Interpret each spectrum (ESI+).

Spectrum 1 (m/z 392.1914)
213.112:100[C11H17O4+] 167.070:70[C9H11O3+] 163.076:37[C10H11O2+] 195.102:37[C11H15O3+] 149.024:29[C8H5O3+] 107.049:10[C7H7O+] 135.080:6[C9H11O+] 137.060:6[C8H9O2+] 85.029:5[C4H5O2+] 214.116:5 71.086:4 150.027:4 57.070:4 168.074:3 149.060:3 167.034:2 185.081:2
Result: [M+NH4]+ of C17H26O9; a weak lead is Dihydrosyringin, COc1cc(CCCO)cc(OC)c1OC1OC(CO)C(O)C(O)C1O or something close to it. Likely class: Organooxygen compounds. tR 1.7 min.
Candidates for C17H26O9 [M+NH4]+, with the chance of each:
- 0.62 Dihydrosyringin, COc1cc(CCCO)cc(OC)c1OC1OC(CO)C(O)C(O)C1O
- 0.38 none of these

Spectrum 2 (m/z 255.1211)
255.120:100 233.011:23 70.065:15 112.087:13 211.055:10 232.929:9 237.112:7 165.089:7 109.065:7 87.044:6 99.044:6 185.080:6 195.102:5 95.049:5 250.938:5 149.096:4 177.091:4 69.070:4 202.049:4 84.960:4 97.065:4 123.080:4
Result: Neutral losses: H2O to 237.112. By mass alone: 149.096 C10H13O+, 109.065 C7H9O+, 99.044 C5H7O2+, 97.065 C6H9O+, 95.049 C6H7O+, 87.044 C4H7O2+, 70.065 C4H8N+, 69.070 C5H9+. Formula: undetermined. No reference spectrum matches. tR 1.7 min.

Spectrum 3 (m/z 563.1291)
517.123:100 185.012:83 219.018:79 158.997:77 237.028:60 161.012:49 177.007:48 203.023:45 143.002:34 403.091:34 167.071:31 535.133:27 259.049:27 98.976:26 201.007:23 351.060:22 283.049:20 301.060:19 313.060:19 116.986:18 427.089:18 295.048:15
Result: Neutral losses: CO to 535.133, CH2O2 to 517.123. Tentative formulas, best first: C19H33O15P2+, score 0.33. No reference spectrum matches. tR 1.7 min.

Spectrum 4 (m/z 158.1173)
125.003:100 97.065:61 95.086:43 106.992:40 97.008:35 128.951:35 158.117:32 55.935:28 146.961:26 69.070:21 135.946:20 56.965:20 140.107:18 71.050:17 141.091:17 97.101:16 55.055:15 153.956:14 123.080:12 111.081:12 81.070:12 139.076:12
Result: Composition C8H16NO2+; not identified further. tR 1.8 min.

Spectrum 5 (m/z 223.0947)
223.095:100[C10H16NaO4+ (precursor)] 205.122:10 99.044:10[C5H7O2+] 165.091:10[C10H13O2+] 123.080:8 163.112:7 95.049:7[C6H7O+] 205.085:6 109.065:5[C7H9O+] 107.086:5[C8H11+] 137.060:5[C8H9O2+] 135.081:5[C9H11O+] 81.070:5[C6H9+] 149.024:4 93.070:4[C7H9+] 119.086:4[C9H11+] 71.050:4[C4H7O+] 137.096:4[C9H13O+] 121.101:4 159.969:4 145.102:4 109.101:3[C8H13+]
Result: Tentative composition C10H16NaO4+. tR 1.8 min.

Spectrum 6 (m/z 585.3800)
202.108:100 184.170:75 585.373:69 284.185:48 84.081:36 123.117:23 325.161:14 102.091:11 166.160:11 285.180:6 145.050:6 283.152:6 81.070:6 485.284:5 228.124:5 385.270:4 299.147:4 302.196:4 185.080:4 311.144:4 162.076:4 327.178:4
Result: By mass alone: 166.160 C11H20N+, 123.117 C9H15+, 84.081 C5H10N+, 81.070 C6H9+. Formula: undetermined. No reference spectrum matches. tR 1.8 min.

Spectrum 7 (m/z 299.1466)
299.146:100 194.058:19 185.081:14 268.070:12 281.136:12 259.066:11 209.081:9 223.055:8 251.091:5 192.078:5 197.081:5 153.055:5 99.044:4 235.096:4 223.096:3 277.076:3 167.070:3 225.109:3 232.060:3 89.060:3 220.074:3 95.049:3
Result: Tentative composition C13H24NaO6+. tR 1.8 min.

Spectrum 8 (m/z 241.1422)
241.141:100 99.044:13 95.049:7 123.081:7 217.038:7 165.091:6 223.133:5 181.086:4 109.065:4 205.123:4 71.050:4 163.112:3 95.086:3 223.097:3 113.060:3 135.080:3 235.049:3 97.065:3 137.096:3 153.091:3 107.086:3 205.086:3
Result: Neutral losses: H2O to 223.133, C6H10O4 to 95.086. Tentative formulas, best first: C13H21O4+, score 0.76. If right, neutral C13H20O4, [M+H]+. Assuming C13H21O4+: fragment formulas: 223.133 C13H19O3+, 205.123 C13H17O2+, 181.086 C10H13O3+, 165.091 C10H13O2+, 163.112 C11H15O+, 153.091 C9H13O2+, 137.096 C9H13O+, 135.080 C9H11O+, 113.060 C6H9O2+, 109.065 C7H9O+, 107.086 C8H11+, 99.044 C5H7O2+, 97.065 C6H9O+, 95.086 C7H11+, 95.049 C6H7O+, 71.050 C4H7O+. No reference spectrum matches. tR 1.8 min.

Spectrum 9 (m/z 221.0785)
221.079:100[C10H14NaO4+ (precursor)] 175.028:27 161.096:18 90.977:16 193.038:13 163.112:12 105.070:11[C8H9+] 111.081:10[C7H11O+] 151.076:10[C9H11O2+] 123.081:10 95.085:10[C7H11+] 93.070:10[C7H9+] 83.086:10[C6H11+] 95.049:9[C6H7O+] 175.112:9 119.086:9[C9H11+] 135.081:8[C9H11O+] 133.101:8 203.107:8 91.054:8[C7H7+] 119.049:8[C8H7O+] 81.070:8[C6H9+]
Result: Composition C10H14NaO4+; not identified further. Another ion of the same compound would help confirm this. tR 1.9 min.

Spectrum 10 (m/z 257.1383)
99.044:100[C5H7O2+] 143.094:49 141.091:45[C8H13O2+] 111.081:37[C7H11O+] 123.080:37 107.086:35[C8H11+] 123.117:33[C9H15+] 202.107:33 81.070:31[C6H9+] 221.117:29[C13H17O3+] 125.096:29 97.065:29[C6H9O+] 95.086:29[C7H11+] 239.127:28[C13H19O4+] 257.137:27[C13H21O5+ (precursor)] 140.068:26 95.049:24[C6H7O+] 71.049:24[C4H7O+] 85.065:24[C5H9O+] 109.065:23[C7H9O+] 137.060:23[C8H9O2+] 57.071:22[C4H9+]
Result: Ion C13H21O5+, likely [M+H]+ of C13H20O5; structure open. A better scan would help confirm this. tR 1.9 min.
Candidates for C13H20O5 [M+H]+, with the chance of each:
- 0.18 2-[4-(3-Hydroxypropyl)-2-methoxyphenoxy]-1,3-propanediol, COc1cc(CCCO)ccc1OC(CO)CO
- 0.82 none of these

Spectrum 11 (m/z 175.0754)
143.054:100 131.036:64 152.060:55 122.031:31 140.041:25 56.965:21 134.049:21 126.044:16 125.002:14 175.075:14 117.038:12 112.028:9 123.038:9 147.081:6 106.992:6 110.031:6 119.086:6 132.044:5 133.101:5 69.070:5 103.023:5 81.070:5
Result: Composition C11H11O2+; not identified further. A better scan would help confirm this. Some main peaks are unassigned, so the spectrum may be mixed. tR 1.9 min.

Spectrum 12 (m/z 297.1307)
297.130:100[C13H22NaO6+ (precursor)] 232.928:18 250.939:12 155.031:9[C5H8NaO4+] 279.121:6[C13H20NaO5+] 165.089:6[C8H14NaO2+] 239.125:6[C11H20NaO4+] 109.065:4[C7H9O+] 204.933:4 84.960:4 81.070:4[C6H9+] 151.075:4[C9H11O2+] 99.044:4[C5H7O2+] 181.084:3[C8H14NaO3+] 176.938:3 123.081:3 93.070:3[C7H9+] 95.049:3[C6H7O+] 89.060:3[C4H9O2+] 69.045:3 117.055:2[C5H9O3+] 135.080:2[C9H11O+]
Result: Tentative composition C13H22NaO6+. tR 1.9 min.

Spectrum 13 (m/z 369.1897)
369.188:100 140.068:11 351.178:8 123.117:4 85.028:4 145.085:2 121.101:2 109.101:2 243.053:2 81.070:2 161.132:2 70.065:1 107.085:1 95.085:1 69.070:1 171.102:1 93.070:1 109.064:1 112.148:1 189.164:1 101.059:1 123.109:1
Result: Neutral losses: H2O to 351.178. By mass alone: 161.132 C12H17+, 123.117 C9H15+, 109.101 C8H13+, 107.085 C8H11+, 95.085 C7H11+, 93.070 C7H9+, 85.028 C4H5O2+, 81.070 C6H9+, 70.065 C4H8N+, 69.070 C5H9+. Tentative formulas, best first: C18H26N4NaO3+, score 0.08. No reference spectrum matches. tR 1.9 min.

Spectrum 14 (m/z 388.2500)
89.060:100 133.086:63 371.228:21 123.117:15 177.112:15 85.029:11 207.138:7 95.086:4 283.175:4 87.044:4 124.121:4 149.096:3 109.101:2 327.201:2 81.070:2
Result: By mass alone: 123.117 C9H15+, 89.060 C4H9O2+, 85.029 C4H5O2+. Tentative formulas, best first: C20H38NO4S+, score 0.16. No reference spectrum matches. tR 1.9 min.

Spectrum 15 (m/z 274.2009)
153.091:100 211.133:81[C12H19O3+] 74.060:62[C3H8NO+] 95.049:48[C6H7O+] 99.044:44[C5H7O2+] 232.928:25 169.122:23[C10H17O2+] 109.065:23[C7H9O+] 239.128:19 221.117:19 58.066:18[C3H8N+] 151.112:16 250.939:13 229.144:12[C12H21O4+] 135.081:12[C9H11O+] 274.200:11[C14H28NO4+ (precursor)] 193.122:10[C12H17O2+] 100.076:10[C5H10NO+] 141.091:8[C8H13O2+] 175.112:8[C12H15O+] 111.081:8[C7H11O+] 84.960:8
Result: Tentative composition C14H28NO4+. A better scan would help confirm this. tR 1.9 min.

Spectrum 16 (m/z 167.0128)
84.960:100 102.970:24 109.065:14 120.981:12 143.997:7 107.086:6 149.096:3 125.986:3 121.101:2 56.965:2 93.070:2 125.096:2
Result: Likely inorganic or metal-containing ion. tR 2.0 min.

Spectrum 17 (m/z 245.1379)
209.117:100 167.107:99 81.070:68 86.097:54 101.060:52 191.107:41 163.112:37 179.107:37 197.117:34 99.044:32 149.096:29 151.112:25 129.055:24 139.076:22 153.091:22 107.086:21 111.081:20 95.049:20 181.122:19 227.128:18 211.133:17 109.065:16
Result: Neutral losses: H2O to 227.128, 2 H2O to 209.117, 3 H2O to 191.107, CH2O2 + H2O to 181.122. By mass alone: 151.112 C10H15O+, 129.055 C6H9O3+, 111.081 C7H11O+, 109.065 C7H9O+, 107.086 C8H11+, 101.060 C5H9O2+, 99.044 C5H7O2+, 95.049 C6H7O+, 86.097 C5H12N+, 81.070 C6H9+. Formula: undetermined. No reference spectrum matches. tR 2.0 min.

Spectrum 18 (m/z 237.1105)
99.044:100[C5H7O2+] 221.117:64 109.065:59[C7H9O+] 161.096:57[C11H13O+] 126.055:57 89.060:56[C4H9O2+] 179.107:50[C11H15O2+] 95.049:49[C6H7O+] 203.107:47 123.080:42 163.076:40[C10H11O2+] 111.081:36[C7H11O+] 175.112:33 121.065:33[C8H9O+] 71.050:30[C4H7O+] 133.101:30 119.085:29[C9H11+] 81.070:27[C6H9+] 153.091:27[C9H13O2+] 135.080:25[C9H11O+] 95.086:25[C7H11+] 181.086:25[C10H13O3+]
Result: Ion C11H18NaO4+, likely [M+Na]+ of C11H18O4; structure open. A better scan would help confirm this. tR 2.0 min.

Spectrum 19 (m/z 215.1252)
155.107:100[C9H15O2+] 179.107:71 95.086:68[C7H11+] 127.112:59[C8H15O+] 81.070:59[C6H9+] 179.071:55 151.112:53 197.117:49 151.075:49 215.126:44[C9H20NaO4+ (precursor)] 133.101:43 123.080:38 137.096:36[C9H13O+] 71.049:34[C4H7O+] 109.065:29[C7H9O+] 109.101:28[C8H13+] 181.086:27 99.044:27[C5H7O2+] 111.081:26[C7H11O+] 95.049:26[C6H7O+] 119.086:21[C9H11+] 160.039:20
Result: Ion C9H20NaO4+, likely [M+Na]+ of C9H20O4; structure open. Likely class: Organooxygen compounds. Another ion of the same compound would help confirm this. tR 2.0 min.

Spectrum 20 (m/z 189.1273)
189.127:100[C13H17O+ (precursor)] 153.091:56 125.096:52 107.086:44[C8H11+] 135.081:33[C9H11O+] 93.070:31[C7H9+] 124.084:30 147.117:29[C11H15+] 171.117:23[C13H15+] 119.086:22[C9H11+] 105.070:20[C8H9+] 161.133:20[C12H17+] 97.101:20[C7H13+] 130.123:20 56.965:19 129.070:18[C10H9+] 161.097:16[C11H13O+] 145.101:16[C11H13+] 131.085:16[C10H11+] 111.081:16[C7H11O+] 158.060:15 171.102:15
Result: Composition C13H17O+; not identified further. tR 2.0 min.

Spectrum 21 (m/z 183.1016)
113.964:100 131.974:48 165.091:43[C10H13O2+] 125.060:41[C7H9O2+] 123.080:36 137.096:33[C9H13O+] 99.044:32[C5H7O2+] 95.086:25[C7H11+] 183.102:24[C10H15O3+ (precursor)] 159.969:21 93.070:18[C7H9+] 97.065:18[C6H9O+] 119.086:18[C9H11+] 141.959:17 147.081:14[C10H11O+] 95.049:14[C6H7O+] 123.044:12[C7H7O2+] 155.107:12[C9H15O2+] 72.937:12 81.070:10[C6H9+] 109.101:10[C8H13+] 71.049:8[C4H7O+]
Result: Ion C10H15O3+, likely [M+H]+ of C10H14O3; structure open. tR 2.0 min.

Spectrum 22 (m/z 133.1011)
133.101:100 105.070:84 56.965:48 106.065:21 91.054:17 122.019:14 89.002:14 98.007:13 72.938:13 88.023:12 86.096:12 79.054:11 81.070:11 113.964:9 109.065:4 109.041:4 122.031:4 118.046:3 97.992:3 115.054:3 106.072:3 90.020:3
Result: Neutral losses: C2H4 to 105.070, C3H6 to 91.054. By mass alone: 105.070 C8H9+, 91.054 C7H7+, 81.070 C6H9+, 79.054 C6H7+. Formula: undetermined. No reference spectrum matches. tR 2.0 min.

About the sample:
Organism or sample type: Homo sapiens
Instrument: Q Exactive
Clinical group: healthy
Material: arm skin
Extract: ethanol-water (9:1)
Method: C18 positive ESI, Q Exactive
Project: Amerindians UrbanizationGradient
Keywords: feces, urine, skin, urban
